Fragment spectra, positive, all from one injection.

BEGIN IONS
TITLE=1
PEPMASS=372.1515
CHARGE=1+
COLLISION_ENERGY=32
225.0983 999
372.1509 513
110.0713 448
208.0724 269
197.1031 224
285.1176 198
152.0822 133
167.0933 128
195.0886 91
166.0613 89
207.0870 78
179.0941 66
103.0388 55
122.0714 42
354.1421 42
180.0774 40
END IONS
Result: Likely NC(CO)C(=O)NC(Cc1cnc[nH]1)C(=O)NC(CCC(=O)O)C(=O)O or a close isomer (C14H21N5O7, [M+H]+). Likely class: Polypeptides. Confidence 0.79. Retention time: 6.4 min.
Candidates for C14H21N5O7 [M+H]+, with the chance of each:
NC(CO)C(=O)NC(Cc1cnc[nH]1)C(=O)NC(CCC(=O)O)C(=O)O 0.79
none of these 0.21

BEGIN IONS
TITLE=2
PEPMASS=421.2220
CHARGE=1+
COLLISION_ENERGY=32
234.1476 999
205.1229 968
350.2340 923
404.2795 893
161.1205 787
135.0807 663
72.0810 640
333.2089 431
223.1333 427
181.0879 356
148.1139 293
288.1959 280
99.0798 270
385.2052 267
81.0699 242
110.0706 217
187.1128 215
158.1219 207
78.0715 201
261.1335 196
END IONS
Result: By mass alone: 135.0807 C9H11O+, 81.0699 C6H9+, 72.0810 C4H10N+. No confident formula. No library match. The spectrum may be mixed. Retention time: 6.5 min.

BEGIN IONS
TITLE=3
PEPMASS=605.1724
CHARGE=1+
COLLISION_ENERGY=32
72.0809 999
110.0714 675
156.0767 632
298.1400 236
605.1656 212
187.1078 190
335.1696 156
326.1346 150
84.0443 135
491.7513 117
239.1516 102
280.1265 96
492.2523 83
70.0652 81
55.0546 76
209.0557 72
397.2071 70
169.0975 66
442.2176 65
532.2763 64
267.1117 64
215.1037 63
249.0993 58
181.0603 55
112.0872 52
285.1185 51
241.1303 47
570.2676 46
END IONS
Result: By mass alone: 156.0767 C6H10N3O2+, 110.0714 C5H8N3+, 84.0443 C4H6NO+, 72.0809 C4H10N+, 70.0652 C4H8N+. Commonly read as 110.0714 (histidine immonium), though other structures fit. Candidate ion formulas, none certain: C26H29N4O13+ (score 0.24, explains 79%). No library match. The spectrum may be mixed. Retention time: 6.4 min.

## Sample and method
Sample origin: Homo sapiens
Acquired on: Thermo Q Exactive HF-X Orbitrap
Study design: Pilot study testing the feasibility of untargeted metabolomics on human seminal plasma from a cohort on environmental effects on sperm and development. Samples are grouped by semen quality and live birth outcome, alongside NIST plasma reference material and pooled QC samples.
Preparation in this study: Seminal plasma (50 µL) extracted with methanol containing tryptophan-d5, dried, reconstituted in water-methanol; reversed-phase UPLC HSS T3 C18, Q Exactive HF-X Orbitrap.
Clinical group: low semen quality
Material: seminal plasma
Birth outcome: Not-live birth
This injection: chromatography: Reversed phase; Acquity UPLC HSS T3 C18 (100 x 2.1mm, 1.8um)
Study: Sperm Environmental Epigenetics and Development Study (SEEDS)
